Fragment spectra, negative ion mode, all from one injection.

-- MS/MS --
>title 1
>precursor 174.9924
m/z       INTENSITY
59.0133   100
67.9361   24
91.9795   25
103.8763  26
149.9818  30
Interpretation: Reads as inorganic or metal-containing ion. (p = 0.65). Observed at 653 s. Collision energy 35.

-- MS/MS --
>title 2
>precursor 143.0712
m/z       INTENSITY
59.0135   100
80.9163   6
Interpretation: C7H11O3-; most likely C7H12O3 as [M-H]-. No structure assigned. (p = 0.85) The spectrum may be mixed. Observed at 653 s. Collision energy 35.
Fragment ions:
- 59.0135 C2H3O2-

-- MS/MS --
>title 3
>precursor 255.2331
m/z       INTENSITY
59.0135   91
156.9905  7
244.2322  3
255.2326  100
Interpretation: C16H31O2-; most likely C16H32O2 as [M-H]-. No structure assigned. (p = 0.75). Observed at 654 s. Collision energy 35.
Fragment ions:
- 255.2326 C16H31O2- (precursor)
- 59.0135 C2H3O2-
Candidates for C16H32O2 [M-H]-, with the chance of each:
- 0.05 tetradecan-2-yl acetate, CCCCCCCCCCCCC(C)OC(C)=O
- 0.05 Tetradecyl acetate, CCCCCCCCCCCCCCOC(C)=O
- 0.04 tetradecan-7-yl acetate, CCCCCCCC(CCCCCC)OC(C)=O
- 0.03 tetradecan-6-yl acetate, CCCCCCCCC(CCCCC)OC(C)=O
- 0.83 not listed

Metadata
Species: Vibrio cholerae
MS platform: Thermo Fusion Orbitrap
Material: bacterial cells
Strain: N16961 background
Method: hilic neg
Sample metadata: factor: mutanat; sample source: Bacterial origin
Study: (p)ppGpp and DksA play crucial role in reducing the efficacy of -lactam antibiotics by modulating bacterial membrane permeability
